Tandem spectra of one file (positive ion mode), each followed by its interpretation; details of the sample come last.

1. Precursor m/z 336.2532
319.2321 100
273.2207 95 C19H29O+ (loss of CH5NO2)
301.2154 53 C20H29O2+ (loss of H2O + NH3)
255.2102 48 C19H27+ (loss of CH7NO3)
320.2291 29
109.1013 29 C8H13+
123.1169 27 C9H15+
274.2240 26
193.1227 20 C12H17O2+ (loss of C8H17NO)
95.0855 18 C7H11+
147.1169 18 C11H15+ (loss of C9H19NO3)
81.0700 17 C6H9+
133.1029 14
159.1168 14 C12H15+ (loss of C8H19NO3)
93.0699 13 C7H9+
302.2183 12
107.0866 12 C8H11+
69.0701 11 C5H9+
ID: Ion C20H34NO3+, likely [M+NH4]+ of C20H30O3; structure open. Class: Prenol lipids. Confidence 0.99. tR 4.5 min.
Possible structures for C20H30O3 [M+NH4]+ (probability): Isosteviol, CC12CCC3C(CCC4C(C)(C(=O)O)CCCC34C)(CC1=O)C2: 45%; CC(C)C1=CC2(O)CCC3C(C)(C)CCCC34C(=O)OC24CC1: 5%; other: 50%

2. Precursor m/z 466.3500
413.3052 100 C27H41O3+ (loss of 2 H2O + NH3)
414.3078 35
395.2947 33 C27H39O2+ (loss of H9NO3)
343.1652 21
344.1729 20
95.0855 17 C7H11+
415.3192 16
397.3098 15
107.0854 14 C8H11+
159.1166 12 C12H15+
81.0701 12 C6H9+
109.1011 12 C8H13+
184.0762 12 C12H10NO+
145.1012 12 C11H13+
396.2982 12
164.0705 11 C9H10NO2+
121.1012 11 C9H13+
147.1170 11 C11H15+
ID: Ion C27H48NO5+, likely [M+NH4]+ of C27H44O5; structure open. Class: Steroids and steroid derivatives. Confidence 0.86. tR 4.5 min.
Possible structures for C27H44O5 [M+NH4]+ (probability): 7beta,12alpha-Dihydroxy-3-oxo-5beta-cholestan-26-oic acid, CC(CCCC(C)C1CCC2C3C(O)CC4CC(=O)CCC4(C)C3CC(O)C12C)C(=O)O: 21%; CC(CCC(O)C(C)C(=O)O)C1CCC2C3C(O)C=C4CC(O)CCC4(C)C3CCC12C: 4%; C=CCC1C(O)C2C(CC(O)C3(C)C(C(C)CCC(=O)O)CCC23)C2(C)CCC(O)CC12: 4%; other: 71%

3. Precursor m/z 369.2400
369.2422 100 precursor
353.2475 27
173.0987 22
197.1328 20 C15H17+ (loss of C9H16O3)
155.0854 20 C12H11+
311.1996 20 C21H27O2+ (loss of C3H6O)
351.2318 18 C24H31O2+ (loss of H2O)
95.0856 18 C7H11+
107.0856 15 C8H11+
233.1533 15 C15H21O2+ (loss of C9H12O)
81.0700 15 C6H9+
183.1172 15 C14H15+ (loss of C10H18O3)
105.0700 13 C8H9+
157.1014 12 C12H13+
333.2216 12 C24H29O+ (loss of 2 H2O)
121.1027 12
133.1013 11 C10H13+
109.1013 11 C8H13+
ID: The ion is C24H33O3+. Class: Steroids and steroid derivatives. Confidence 0.99. tR 4.5 min.
Possible structures (probability): 12alpha-hydroxy-3-oxochola-4,6-dien-24-oate, CC(CCC(=O)O)C1CCC2C3C=CC4=CC(=O)CCC4(C)C3CC(O)C12C as [M+H-H2O]+: 23%; CC1C2C3C=CC4=CC(=O)CCC4(C)C3CCC2(C)C2(CCC(=O)O2)C1C as [M+H]+: 4%; CC(C=CC(=O)O)C1CCC2C3C=CC4=CC(=O)CCC4(C)C3CCC12C as [M+H]+: 4%; CC(CCC(=O)O)C1CCC2C3C(=O)C=C4C=C(O)CCC4(C)C3CCC12C as [M+H-H2O]+: 3%; other: 66%

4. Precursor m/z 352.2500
289.2157 100 C19H29O2+ (loss of CH5NO2)
271.2043 74 C19H27O+ (loss of CH7NO3)
317.2169 46
299.2000 45 C20H27O2+ (loss of 2 H2O + NH3)
95.0856 43 C7H11+
335.2288 42
253.1982 40
145.1015 38 C11H13+
147.1169 37 C11H15+
81.0701 33 C6H9+
193.1228 32 C12H17O2+ (loss of C8H17NO2)
290.2182 31
163.1118 30 C11H15O+ (loss of C9H19NO3)
121.1012 29 C9H13+
109.1012 29 C8H13+
133.1016 28 C10H13+
107.0857 26 C8H11+
159.1169 24 C12H15+ (loss of C8H19NO4)
ID: Best ion formula, uncertain: C20H34NO4+. Confidence 0.74. tR 4.6 min.

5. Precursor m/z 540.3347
504.3144 100 C29H46NO4S+ (loss of 2 H2O)
379.2997 56 C27H39O+ (loss of C2H11NO5S)
201.1640 46 C15H21+
505.3174 41
161.1324 29 C12H17+
95.0855 28 C7H11+
175.1483 27 C13H19+
159.1169 24 C12H15+
135.1169 24 C10H15+
351.3048 23 C26H39+ (loss of C3H11NO6S)
81.0700 23 C6H9+
147.1169 22 C11H15+
109.1025 22
126.0221 21 C2H8NO3S+
173.1326 21 C13H17+
107.0856 20 C8H11+
149.1325 19 C11H17+
121.1027 19
ID: The ion is C29H50NO6S+. Class: Steroids and steroid derivatives. This scan alone may not settle the call. Confidence 0.97. tR 4.7 min.

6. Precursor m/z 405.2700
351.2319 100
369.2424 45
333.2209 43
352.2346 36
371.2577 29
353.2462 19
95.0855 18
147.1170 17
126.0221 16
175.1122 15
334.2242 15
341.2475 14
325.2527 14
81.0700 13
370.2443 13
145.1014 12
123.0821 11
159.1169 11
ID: Low-mass fragments fit 159.1169 C12H15+, 147.1170 C11H15+, 145.1014 C11H13+, 95.0855 C7H11+, 81.0700 C6H9+. Formula: undetermined. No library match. tR 4.8 min.

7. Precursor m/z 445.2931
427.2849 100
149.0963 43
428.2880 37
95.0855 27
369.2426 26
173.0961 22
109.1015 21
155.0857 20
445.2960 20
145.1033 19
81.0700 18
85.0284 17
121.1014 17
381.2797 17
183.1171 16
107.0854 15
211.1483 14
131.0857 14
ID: Losses from the precursor: H2O to 427.2849, CH2O2 + H2O to 381.2797. Low-mass fragments fit 155.0857 C12H11+, 131.0857 C10H11+, 121.1014 C9H13+, 109.1015 C8H13+, 107.0854 C8H11+, 95.0855 C7H11+, 85.0284 C4H5O2+, 81.0700 C6H9+. Formula: undetermined. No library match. tR 4.8 min.

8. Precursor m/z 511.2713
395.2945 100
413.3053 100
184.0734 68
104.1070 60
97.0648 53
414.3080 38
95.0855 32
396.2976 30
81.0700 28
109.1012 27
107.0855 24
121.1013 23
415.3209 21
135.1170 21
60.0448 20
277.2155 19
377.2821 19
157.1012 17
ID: Low-mass fragments fit 157.1012 C12H13+, 135.1170 C10H15+, 121.1013 C9H13+, 109.1012 C8H13+, 107.0855 C8H11+, 104.1070 C5H14NO+, 95.0855 C7H11+, 81.0700 C6H9+, 60.0448 C2H6NO+. Commonly read as 104.1070 (choline), though other structures fit. Formula: undetermined. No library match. tR 4.9 min.

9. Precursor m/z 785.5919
357.2786 100 C24H37O2+
358.2818 27
339.2680 13 C24H35O+
215.1793 9 C16H23+
135.1169 8 C10H15+
81.0699 7 C6H9+
195.1381 7 C12H19O2+
221.1534 6 C14H21O2+
161.1323 6 C12H17+
149.1325 6 C11H17+
175.1481 6 C13H19+
321.2568 6 C24H33+
95.0854 6 C7H11+
243.2102 5 C18H27+
147.1168 5 C11H15+
247.1687 5 C16H23O2+
121.1012 5 C9H13+
189.1638 5 C14H21+
ID: The ion is C48H81O8+. This scan alone may not settle the call. Confidence 0.98. tR 5.0 min.
Possible structures for C24H40O4 [2M+H]+ (probability): ChenoDeoxyCholic acid, CC(CCC(=O)O)C1CCC2C3C(O)CC4CC(O)CCC4(C)C3CCC12C: 23%; Deoxycholic acid, CC(CCC(=O)O)C1CCC2C3CCC4CC(O)CCC4(C)C3CC(O)C12C: 17%; Hyodeoxycholic acid, CC(CCC(=O)O)C1CCC2C3CC(O)C4CC(O)CCC4(C)C3CCC12C: 10%; CC(CCC(=O)O)C1CCC2C3CCC4CC(O)CCC4(C)C3C(O)CC12C: 7%; 1beta,3alpha-Dihydroxy-5beta-cholan-24-oic Acid, CC(CCC(=O)O)C1CCC2C3CCC4CC(O)CC(O)C4(C)C3CCC12C: 7%; other: 36%

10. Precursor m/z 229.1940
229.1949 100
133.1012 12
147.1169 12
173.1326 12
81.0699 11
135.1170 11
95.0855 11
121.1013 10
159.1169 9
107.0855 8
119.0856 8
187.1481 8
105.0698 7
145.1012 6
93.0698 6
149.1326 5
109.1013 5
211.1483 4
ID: Losses from the precursor: C3H6 to 187.1481, C4H8 to 173.1326. Low-mass fragments fit 173.1326 C13H17+, 159.1169 C12H15+, 149.1326 C11H17+, 147.1169 C11H15+, 145.1012 C11H13+, 135.1170 C10H15+, 133.1012 C10H13+, 121.1013 C9H13+, 119.0856 C9H11+, 109.1013 C8H13+, 107.0855 C8H11+, 105.0698 C8H9+, 95.0855 C7H11+, 93.0698 C7H9+, 81.0699 C6H9+. Formula: undetermined. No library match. tR 5.0 min.

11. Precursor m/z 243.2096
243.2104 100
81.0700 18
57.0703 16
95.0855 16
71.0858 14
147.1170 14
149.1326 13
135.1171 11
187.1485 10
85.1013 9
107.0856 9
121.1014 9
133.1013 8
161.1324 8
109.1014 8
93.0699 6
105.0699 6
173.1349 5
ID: Losses from the precursor: C4H8 to 187.1485. Low-mass fragments fit 161.1324 C12H17+, 149.1326 C11H17+, 147.1170 C11H15+, 135.1171 C10H15+, 133.1013 C10H13+, 121.1014 C9H13+, 109.1014 C8H13+, 107.0856 C8H11+, 105.0699 C8H9+, 95.0855 C7H11+, 93.0699 C7H9+, 85.1013 C6H13+, 81.0700 C6H9+, 71.0858 C5H11+, 57.0703 C4H9+. Formula: undetermined. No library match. tR 5.1 min.

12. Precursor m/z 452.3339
357.2787 100 C24H37O2+ (loss of C2H9NO3)
358.2821 31
95.0855 20 C7H11+
60.0448 19
109.1013 18 C8H13+
135.1169 18 C10H15+
339.2682 17 C24H35O+ (loss of C2H11NO4)
81.0700 16 C6H9+
383.3298 15
121.1013 15 C9H13+
107.0855 14 C8H11+
147.1169 13 C11H15+
215.1793 12 C16H23+
161.1323 12 C12H17+
149.1326 12 C11H17+
401.3410 11
133.1013 11 C10H13+
175.1481 10 C13H19+
ID: [M+NH4]+ of C26H42O5; a weak lead is CC(=O)OC1CC2CC(O)CCC2(C)C2CCC3(C)C(C(C)CCC(=O)O)CCC3C12 or something close to it. Class: Steroids and steroid derivatives. Confidence 0.50. tR 5.1 min.
Possible structures for C26H42O5 [M+NH4]+ (probability): CC(=O)OC1CC2CC(O)CCC2(C)C2CCC3(C)C(C(C)CCC(=O)O)CCC3C12: 9%; CC(=O)OC1CCC2(C)C3CCC4(C)C(C(C)CCC(=O)O)CCC4C3CCC2(O)C1: 5%; CC(=O)OC1CCC2(C)C(C1)CC(O)C1C2CCC2(C)C(C(C)CCC(=O)O)CCC12: 4%; CC(=O)OC1CCC2(C)C(C1)C(O)CC1C3CCC(C(C)CCC(=O)O)C3(C)CCC12 (in silico): 3%; other: 79%

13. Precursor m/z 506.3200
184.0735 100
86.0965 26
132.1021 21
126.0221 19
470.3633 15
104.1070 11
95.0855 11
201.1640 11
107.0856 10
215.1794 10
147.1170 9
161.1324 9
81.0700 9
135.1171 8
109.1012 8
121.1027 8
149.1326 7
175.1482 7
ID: Low-mass fragments fit 161.1324 C12H17+, 149.1326 C11H17+, 147.1170 C11H15+, 135.1171 C10H15+, 109.1012 C8H13+, 107.0856 C8H11+, 104.1070 C5H14NO+, 95.0855 C7H11+, 86.0965 C5H12N+, 81.0700 C6H9+. Formula candidates: C25H49NO7P+ (score 0.09, explains 88%). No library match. tR 5.1 min.

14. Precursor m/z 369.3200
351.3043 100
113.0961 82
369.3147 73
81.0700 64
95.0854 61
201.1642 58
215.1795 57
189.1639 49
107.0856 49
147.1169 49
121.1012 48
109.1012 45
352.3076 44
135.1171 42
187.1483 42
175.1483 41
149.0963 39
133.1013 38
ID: Low-mass fragments fit 147.1169 C11H15+, 135.1171 C10H15+, 133.1013 C10H13+, 121.1012 C9H13+, 109.1012 C8H13+, 107.0856 C8H11+, 95.0854 C7H11+, 81.0700 C6H9+. Formula: undetermined. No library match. tR 5.1 min.

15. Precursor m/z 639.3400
506.3304 100
507.3326 34
126.0222 28 C2H8NO3S+
201.1642 18 C15H21+
215.1798 18 C16H23+
161.1325 16 C12H17+
135.1187 14
175.1507 13 C10H23S+
147.1189 12
81.0701 12 C6H9+
107.0856 11 C8H11+
109.1025 11
95.0855 11 C7H11+
381.3148 10 C27H41O+
149.1330 9 C11H17+
133.1030 9
119.0871 9
508.3331 8
ID: Ion C29H55N2O9S2+, likely [M+NH4]+ of C29H51NO9S2; structure open. Confidence 0.85. tR 5.1 min.

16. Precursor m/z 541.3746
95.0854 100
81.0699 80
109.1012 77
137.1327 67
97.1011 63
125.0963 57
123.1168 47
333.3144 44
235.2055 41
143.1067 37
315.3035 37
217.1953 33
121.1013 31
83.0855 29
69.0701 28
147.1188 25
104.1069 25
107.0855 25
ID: Low-mass fragments fit 137.1327 C10H17+, 123.1168 C9H15+, 121.1013 C9H13+, 109.1012 C8H13+, 107.0855 C8H11+, 104.1069 C5H14NO+, 97.1011 C7H13+, 95.0854 C7H11+, 83.0855 C6H11+, 81.0699 C6H9+, 69.0701 C5H9+. Commonly read as 104.1069 (choline), though other structures fit. Formula: undetermined. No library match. tR 5.2 min.

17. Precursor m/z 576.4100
95.0855 100 C7H11+
137.1327 93 C10H17+
333.3148 92 C23H41O+
109.1012 88 C8H13+
97.1012 84 C7H13+
81.0700 84 C6H9+
379.3206 83 C24H43O3+ (loss of C6H15NO6)
235.2054 80 C16H27O+
242.2839 79 C16H36N+
125.0963 73 C8H13O+
143.1068 70 C8H15O2+
189.1122 68 C9H17O4+
315.3040 62 C23H39+
123.1168 53 C9H15+
217.1949 50 C16H25+
121.1014 49 C9H13+
203.1796 41 C15H23+
171.1015 37 C9H15O3+
ID: Best ion formula, uncertain: C30H58NO9+. Confidence 0.70. tR 5.2 min.

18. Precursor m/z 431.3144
397.3102 100
145.0609 77 C5H9N2O3+
119.0856 61 C9H11+
106.0499 43 C3H8NO3+
379.2996 32
109.1012 32 C8H13+
95.0855 32 C7H11+
81.0700 26 C6H9+
413.3027 25 C22H41N2O5+ (loss of H2O)
107.0856 25 C8H11+
147.1169 24 C11H15+
159.1167 23 C12H15+
326.2682 23 C19H36NO3+ (loss of C3H7NO3)
395.2923 22 C22H39N2O4+ (loss of 2 H2O)
97.1012 19 C7H13+
271.2053 19 C19H27O+ (loss of C3H16N2O5)
161.1324 18 C12H17+
145.1012 18 C11H13+
ID: Ion C22H43N2O6+, likely [M+H]+ of C22H42N2O6; structure open. Class: Carboxylic acids and derivatives. Confidence 0.98. tR 5.3 min.
Possible structures for C22H42N2O6 [M+H]+ (probability): N-3-hydroxy-13-methyl-hexadecanoyl glycyl-serine, CC(C)CCCCCCCCCCCC(O)CC(=O)NCC(=O)NC(CO)C(=O)O: 17%; CCCCCCCCCCCCCCC(O)CC(=O)NCC(=O)NC(CO)C(=O)O (in silico): 3%; other: 80%

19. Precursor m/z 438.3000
266.2838 100 C18H36N+ (loss of C3H9O6P)
284.2939 50 C18H38NO+ (loss of C3H7O5P)
438.2973 25 precursor
267.2874 24
420.2875 20 C21H43NO5P+ (loss of H2O)
95.0855 18 C7H11+
81.0700 14 C6H9+
109.1014 13 C8H13+
84.0808 12 C5H10N+
69.0702 12 C5H9+
121.1012 11 C9H13+
285.2977 11
155.0104 11 C3H8O5P+
107.0856 10 C8H11+
87.0441 9 C4H7O2+
133.1016 9 C10H13+
71.0859 8 C5H11+
83.0856 8 C6H11+
ID: Probably LPE O-16:1, C21H44NO6P, as [M+H]+. Confidence 0.89. tR 5.3 min.

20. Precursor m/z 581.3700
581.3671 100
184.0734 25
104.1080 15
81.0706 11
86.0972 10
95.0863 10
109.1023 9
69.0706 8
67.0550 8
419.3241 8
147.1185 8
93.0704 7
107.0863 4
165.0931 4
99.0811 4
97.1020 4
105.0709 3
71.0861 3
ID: Low-mass fragments fit 109.1023 C8H13+, 107.0863 C8H11+, 105.0709 C8H9+, 104.1080 C5H14NO+, 99.0811 C6H11O+, 97.1020 C7H13+, 95.0863 C7H11+, 93.0704 C7H9+, 86.0972 C5H12N+, 81.0706 C6H9+, 71.0861 C5H11+, 69.0706 C5H9+, 67.0550 C5H7+. Commonly read as 104.1080 (choline), though other structures fit. Formula: undetermined. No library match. tR 5.3 min.

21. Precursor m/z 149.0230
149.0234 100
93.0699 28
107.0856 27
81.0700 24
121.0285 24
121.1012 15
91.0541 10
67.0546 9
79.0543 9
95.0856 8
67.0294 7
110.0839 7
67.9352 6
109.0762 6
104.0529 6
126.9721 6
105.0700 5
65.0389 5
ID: Best ion formula, uncertain: C8H5O3+. This scan alone may not settle the call. tR 5.4 min.

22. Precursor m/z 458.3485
89.0597 100
121.0649 81 C8H9O+
315.1798 81 C16H27O6+ (loss of C9H21N)
165.0911 79 C10H13O2+
133.0861 65
71.0858 44 C5H11+
85.1012 26 C6H13+
57.0703 22 C4H9+
441.3224 22 C25H45O6+ (loss of NH3)
209.1174 20 C12H17O3+
316.1829 18
291.2314 16
247.2052 15 C17H27O+
147.0806 13 C10H11O+
177.1147 12
149.0962 12 C10H13O+
95.0855 12 C7H11+
93.0708 12 C7H9+
ID: [M+NH4]+ of C25H44O6; a weak lead is CCCCCCCCCc1ccc(OCCOCCOCCOCCOCCO)cc1 or something close to it. Class: Benzene and substituted derivatives. Confidence 0.51. tR 5.5 min.
Possible structures for C25H44O6 [M+NH4]+ (probability): CCCCCCC(C)(C)c1ccc(OCCOCCOCCOCCOCCO)cc1: 28%; CCCCCCCCCc1ccc(OCCOCCOCCOCCOCCO)cc1: 14%; other: 58%

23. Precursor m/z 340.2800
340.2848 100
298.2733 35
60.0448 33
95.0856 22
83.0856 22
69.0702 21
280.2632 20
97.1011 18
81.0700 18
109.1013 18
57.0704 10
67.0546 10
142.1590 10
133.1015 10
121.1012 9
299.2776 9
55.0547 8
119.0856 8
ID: Low-mass fragments fit 142.1590 C9H20N+, 133.1015 C10H13+, 121.1012 C9H13+, 119.0856 C9H11+, 109.1013 C8H13+, 97.1011 C7H13+, 95.0856 C7H11+, 83.0856 C6H11+, 81.0700 C6H9+, 69.0702 C5H9+, 67.0546 C5H7+, 60.0448 C2H6NO+, 57.0704 C4H9+, 55.0547 C4H7+. Formula: undetermined. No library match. tR 5.6 min.

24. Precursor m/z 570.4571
89.0598 100 C4H9O2+
133.0862 62 C6H13O3+
71.0858 32 C5H11+
57.0703 30 C4H9+
85.1013 19 C6H13+
177.1124 18 C8H17O4+
371.2275 9 C16H35O9+ (loss of C13H29N)
447.3466 6
73.0650 5 C4H9O+
117.0910 5 C6H13O2+
87.0442 5 C4H7O2+
553.4328 5 C29H61O9+ (loss of NH3)
90.0631 4
134.0895 4
99.1169 4 C7H15+
221.1379 3
107.0705 3
69.0702 3
ID: [M+NH4]+ of C29H60O9; a weak lead is CCCCCCCCCCCCCOCCOCCOCCOCCOCCOCCOCCOCCO or something close to it. Class: Organooxygen compounds. Confidence 0.52. tR 5.6 min.
Possible structures for C29H60O9 [M+NH4]+ (probability): CCCCCCCCCCCCCOCCOCCOCCOCCOCCOCCOCCOCCO: 41%; CC(C)CCCCCCCCCCOCCOCCOCCOCCOCCOCCOCCOCCO: 10%; other: 49%

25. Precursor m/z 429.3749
165.0911 100 C10H13O2+
166.0944 12
149.0962 11 C10H13O+
151.0755 10 C9H11O2+
205.1222 5 C13H17O2+
69.0702 4
95.0854 4
81.0700 3
83.0856 3
137.0965 3
57.0703 2
109.1014 2
71.0858 2
97.1012 2
ID: Ion C29H49O2+, likely [M+H]+ of C29H48O2; structure open. Class: Prenol lipids. Confidence 0.76. tR 5.6 min.
Possible structures for C29H48O2 [M+H]+ (probability): Cc1c(C)c2c(c(C)c1O)CCC(C)(C=CCC(C)CCCC(C)CCCC(C)C)O2: 29%; CCCCCCCCCCCCCC=CCC1(C)CCc2c(C)c(O)c(C)c(C)c2O1: 3%; C=C(C)C(CCC(C)CCCC(C)C)CCC1(C)CCc2c(C)c(O)c(C)c(C)c2O1: 3%; other: 65%

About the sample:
Source: Mus musculus
MS platform: Q Exactive
Genotype: Ldlr knockout
Material: feces
Treatment: intermittent hypoxia and hypercapnia
Time: age 15.5 weeks
Medium: high-fat diet
Method: RPLC positive mode Q Exactive
Health: obstructive sleep apnea model
Title: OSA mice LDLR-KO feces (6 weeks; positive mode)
